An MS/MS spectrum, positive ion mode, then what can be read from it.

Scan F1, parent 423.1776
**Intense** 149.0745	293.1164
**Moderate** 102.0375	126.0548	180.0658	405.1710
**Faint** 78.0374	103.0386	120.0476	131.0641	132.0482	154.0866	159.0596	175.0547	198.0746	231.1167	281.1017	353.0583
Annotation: C17H31N2O8S+; most likely C17H30N2O8S as [M+H]+. No structure assigned. This scan alone may not settle the call. RT = 119 s.
Possible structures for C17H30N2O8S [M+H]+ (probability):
  CC(C)(CO)C(O)C(=O)NCCC(=O)NCCSC(=O)CC(O)CCC(=O)O: 0.09
  CC(O)(CC(=O)O)CC(=O)SCCNC(=O)CCNC(=O)C(O)C(C)(C)CO (in silico): 0.05
  not listed: 0.86
Fragment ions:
  78.0374 C2H8NS+
  102.0375 C4H8NS+
  120.0476 C4H10NOS+
  126.0548 C6H8NO2+
  131.0641 C5H11N2S+
  132.0482 C5H10NOS+
  149.0745 C5H13N2OS+
  154.0866 C8H12NO2+
  180.0658 C9H10NO3+
  231.1167 C10H19N2O2S+
  293.1164 C11H21N2O5S+
  405.1710 C17H29N2O7S+ loss of H2O

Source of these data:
Source: Cucumis melo
Acquired on: q-exactive
Study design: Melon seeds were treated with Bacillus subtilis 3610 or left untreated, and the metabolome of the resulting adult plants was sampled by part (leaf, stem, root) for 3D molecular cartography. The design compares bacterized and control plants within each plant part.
Material: root
Treatment: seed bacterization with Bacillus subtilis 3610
Time: 45 days plant
Dataset: Bacterized plants 2 - control and 3610
